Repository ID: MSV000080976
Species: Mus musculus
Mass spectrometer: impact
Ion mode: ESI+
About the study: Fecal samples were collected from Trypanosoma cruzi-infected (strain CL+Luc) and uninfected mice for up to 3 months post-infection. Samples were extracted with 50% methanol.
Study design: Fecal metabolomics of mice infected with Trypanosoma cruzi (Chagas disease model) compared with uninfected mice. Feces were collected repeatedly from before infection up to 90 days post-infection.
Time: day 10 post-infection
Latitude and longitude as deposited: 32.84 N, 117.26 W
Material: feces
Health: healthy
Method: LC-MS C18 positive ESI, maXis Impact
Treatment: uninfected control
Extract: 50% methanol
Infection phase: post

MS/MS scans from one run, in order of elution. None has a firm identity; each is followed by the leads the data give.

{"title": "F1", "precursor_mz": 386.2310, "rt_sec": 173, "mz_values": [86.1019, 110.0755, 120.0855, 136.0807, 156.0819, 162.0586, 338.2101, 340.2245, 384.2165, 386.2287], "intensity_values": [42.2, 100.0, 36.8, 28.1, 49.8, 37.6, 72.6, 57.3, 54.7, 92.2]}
Tentative composition C18H32N3O6+. This scan alone may not settle the call.

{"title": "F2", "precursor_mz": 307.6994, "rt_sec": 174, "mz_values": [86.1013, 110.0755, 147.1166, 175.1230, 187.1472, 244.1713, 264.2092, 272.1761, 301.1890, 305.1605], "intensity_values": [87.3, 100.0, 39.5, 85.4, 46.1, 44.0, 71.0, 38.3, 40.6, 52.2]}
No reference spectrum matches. No confident formula.

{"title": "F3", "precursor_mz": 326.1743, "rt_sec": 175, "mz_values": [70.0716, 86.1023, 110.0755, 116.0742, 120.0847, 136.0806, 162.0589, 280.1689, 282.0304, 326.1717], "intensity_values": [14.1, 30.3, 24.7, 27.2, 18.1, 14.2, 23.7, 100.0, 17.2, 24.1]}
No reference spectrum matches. No confident formula. Precursor loses CH2O2 to 280.1689.

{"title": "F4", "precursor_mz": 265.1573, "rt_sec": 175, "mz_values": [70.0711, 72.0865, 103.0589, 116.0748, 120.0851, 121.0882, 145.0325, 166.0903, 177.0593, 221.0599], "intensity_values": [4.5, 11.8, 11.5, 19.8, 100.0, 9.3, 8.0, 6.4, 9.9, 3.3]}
C14H21N2O3+; most likely C14H20N2O3 as [M+H]+. No structure assigned. Some main peaks are unassigned, so the spectrum may be mixed.

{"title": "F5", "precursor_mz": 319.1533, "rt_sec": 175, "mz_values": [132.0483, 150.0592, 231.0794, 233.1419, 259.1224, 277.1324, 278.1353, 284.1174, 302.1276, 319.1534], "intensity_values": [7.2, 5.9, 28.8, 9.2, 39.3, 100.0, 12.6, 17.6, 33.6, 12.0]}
Tentative composition C14H19N6O3+. This scan alone may not settle the call. Some main peaks are unassigned, so the spectrum may be mixed.

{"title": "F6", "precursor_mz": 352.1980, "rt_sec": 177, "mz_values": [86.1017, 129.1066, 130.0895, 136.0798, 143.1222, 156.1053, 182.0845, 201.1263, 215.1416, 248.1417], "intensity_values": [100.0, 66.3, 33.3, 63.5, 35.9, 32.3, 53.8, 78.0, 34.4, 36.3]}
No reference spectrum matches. No confident formula.

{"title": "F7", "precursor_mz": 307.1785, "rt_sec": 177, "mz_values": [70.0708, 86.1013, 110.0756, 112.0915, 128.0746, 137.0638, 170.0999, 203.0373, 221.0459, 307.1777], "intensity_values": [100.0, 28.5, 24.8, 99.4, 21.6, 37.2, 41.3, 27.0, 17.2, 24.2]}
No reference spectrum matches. No confident formula.

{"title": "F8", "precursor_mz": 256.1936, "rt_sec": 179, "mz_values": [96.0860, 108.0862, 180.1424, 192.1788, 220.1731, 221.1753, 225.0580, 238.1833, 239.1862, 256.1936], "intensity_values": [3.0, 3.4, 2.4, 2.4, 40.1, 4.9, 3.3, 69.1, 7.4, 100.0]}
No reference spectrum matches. No confident formula. Precursor loses H2O to 238.1833, 2 H2O to 220.1731.
